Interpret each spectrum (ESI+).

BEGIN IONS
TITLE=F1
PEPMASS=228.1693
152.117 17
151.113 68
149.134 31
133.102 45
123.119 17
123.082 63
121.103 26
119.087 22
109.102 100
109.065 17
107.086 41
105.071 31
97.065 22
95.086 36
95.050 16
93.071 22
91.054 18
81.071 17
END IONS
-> Likely formula C13H22O3 ([M+H]+, ion C13H23O3+). What was isolated is the M+1 isotope of that ion. Estimated probability 0.74. Elutes at 3.4 min.

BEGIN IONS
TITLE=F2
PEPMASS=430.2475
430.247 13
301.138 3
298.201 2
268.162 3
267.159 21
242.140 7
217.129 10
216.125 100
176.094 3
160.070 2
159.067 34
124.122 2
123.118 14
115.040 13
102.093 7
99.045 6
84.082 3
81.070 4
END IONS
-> Likely COC(=O)CCC(=O)OCCN1C(C)(C)CC(OC(=O)CCC(=O)OC)CC1(C)C (C21H35NO8, [M+H]+). Class: Carboxylic acids and derivatives. Estimated probability 0.78. Elutes at 3.4 min.
Possible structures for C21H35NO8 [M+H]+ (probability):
- COC(=O)CCC(=O)OCCN1C(C)(C)CC(OC(=O)CCC(=O)OC)CC1(C)C: 78%
- none of these: 22%
Peak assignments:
- m/z 430.247 C21H36NO8+ precursor
- m/z 267.159 C15H23O4+ (loss of C6H13NO4)
- m/z 242.140 C12H20NO4+ (loss of C9H16O4)
- m/z 216.125 C10H18NO4+
- m/z 159.067 C7H11O4+
- m/z 123.118 C9H15+
- m/z 115.040 C5H7O3+
- m/z 102.093 C5H12NO+
- m/z 99.045 C5H7O2+

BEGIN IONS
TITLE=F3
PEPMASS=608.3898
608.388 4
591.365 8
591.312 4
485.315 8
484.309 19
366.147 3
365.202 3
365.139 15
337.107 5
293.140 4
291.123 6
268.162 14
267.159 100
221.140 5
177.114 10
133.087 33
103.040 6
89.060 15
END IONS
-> [M+NH4]+ of C26H54O14; best candidate, uncertain: HO-PEG13-OH, OCCOCCOCCOCCOCCOCCOCCOCCOCCOCCOCCOCCOCCO. Estimated probability 0.67. Elutes at 3.4 min.
Possible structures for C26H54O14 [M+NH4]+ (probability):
- HO-PEG13-OH, OCCOCCOCCOCCOCCOCCOCCOCCOCCOCCOCCOCCOCCO: 67%
- none of these: 33%
Peak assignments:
- m/z 608.388 C26H58NO14+ precursor
- m/z 591.365 C26H55O14+ (loss of NH3)
- m/z 293.140 C16H21O5+
- m/z 291.123 C16H19O5+
- m/z 267.159 C15H23O4+
- m/z 221.140 C10H21O5+
- m/z 177.114 C8H17O4+
- m/z 133.087 C6H13O3+
- m/z 103.040 C4H7O3+
- m/z 89.060 C4H9O2+

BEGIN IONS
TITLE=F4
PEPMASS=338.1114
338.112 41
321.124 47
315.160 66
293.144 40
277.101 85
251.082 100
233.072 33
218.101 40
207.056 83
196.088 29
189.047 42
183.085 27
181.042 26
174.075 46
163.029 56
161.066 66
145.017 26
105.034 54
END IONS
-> Tentative composition C12H20NO10+. May be an in-source fragment. Elutes at 3.4 min.

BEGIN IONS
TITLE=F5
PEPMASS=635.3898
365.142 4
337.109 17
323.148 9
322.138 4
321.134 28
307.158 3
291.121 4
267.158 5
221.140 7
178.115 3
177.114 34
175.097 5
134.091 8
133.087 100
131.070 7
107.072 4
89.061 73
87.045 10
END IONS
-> Likely HO-PEG14-OH, OCCOCCOCCOCCOCCOCCOCCOCCOCCOCCOCCOCCOCCOCCO (C28H58O15, [M+H]+). Class: Organooxygen compounds. Estimated probability 0.79. Elutes at 3.5 min.
Possible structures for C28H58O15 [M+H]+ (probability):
- HO-PEG14-OH, OCCOCCOCCOCCOCCOCCOCCOCCOCCOCCOCCOCCOCCOCCO: 79%
- none of these: 21%
Peak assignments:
- m/z 321.134 C17H21O6+
- m/z 221.140 C10H21O5+
- m/z 177.114 C8H17O4+
- m/z 175.097 C8H15O4+
- m/z 133.087 C6H13O3+
- m/z 131.070 C6H11O3+
- m/z 89.061 C4H9O2+
- m/z 87.045 C4H7O2+

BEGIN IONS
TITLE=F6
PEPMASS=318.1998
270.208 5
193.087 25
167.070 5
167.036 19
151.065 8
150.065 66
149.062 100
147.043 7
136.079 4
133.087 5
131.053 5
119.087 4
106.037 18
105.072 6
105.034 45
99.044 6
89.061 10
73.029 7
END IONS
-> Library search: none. Formula: undetermined. By mass alone: 89.061 C4H9O2+, 73.029 C3H5O2+. Elutes at 3.5 min.

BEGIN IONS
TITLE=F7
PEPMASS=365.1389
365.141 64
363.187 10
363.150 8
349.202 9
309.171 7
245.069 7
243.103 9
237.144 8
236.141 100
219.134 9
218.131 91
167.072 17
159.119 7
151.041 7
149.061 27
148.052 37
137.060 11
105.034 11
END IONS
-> Tentatively Di(propylene glycol) dibenzoate, CC(COCC(C)OC(=O)c1ccccc1)OC(=O)c1ccccc1 or a related isomer (C20H22O5, [M+Na]+). This scan alone may not settle the call. Estimated probability 0.58. Elutes at 3.5 min.
Possible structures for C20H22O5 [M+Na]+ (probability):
- Di(propylene glycol) dibenzoate, CC(COCC(C)OC(=O)c1ccccc1)OC(=O)c1ccccc1: 10%
- 3-(3-benzoyloxypropoxy)propyl benzoate, O=C(OCCCOCCCOC(=O)c1ccccc1)c1ccccc1: 5%
- 2-(2-benzoyloxypropoxy)propyl benzoate, CC(COC(=O)c1ccccc1)OCC(C)OC(=O)c1ccccc1: 4%
- [2-(benzoyloxymethyl)-2-(hydroxymethyl)butyl] benzoate, CCC(CO)(COC(=O)c1ccccc1)COC(=O)c1ccccc1: 3%
- none of these: 78%
Peak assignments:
- m/z 365.141 C20H22NaO5+ precursor
- m/z 167.072 C9H11O3+ (loss of C11H11NaO2)
- m/z 159.119 C12H15+
- m/z 151.041 C8H7O3+
- m/z 149.061 C9H9O2+
- m/z 105.034 C7H5O+

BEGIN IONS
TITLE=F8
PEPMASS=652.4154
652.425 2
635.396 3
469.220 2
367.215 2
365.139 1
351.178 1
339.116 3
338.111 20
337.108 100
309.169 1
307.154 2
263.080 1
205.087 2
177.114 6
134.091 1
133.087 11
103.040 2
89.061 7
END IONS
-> Tentative composition C28H62NO15+. Elutes at 3.5 min.

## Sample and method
Sample origin: Homo sapiens
MS platform: maXis
Preparation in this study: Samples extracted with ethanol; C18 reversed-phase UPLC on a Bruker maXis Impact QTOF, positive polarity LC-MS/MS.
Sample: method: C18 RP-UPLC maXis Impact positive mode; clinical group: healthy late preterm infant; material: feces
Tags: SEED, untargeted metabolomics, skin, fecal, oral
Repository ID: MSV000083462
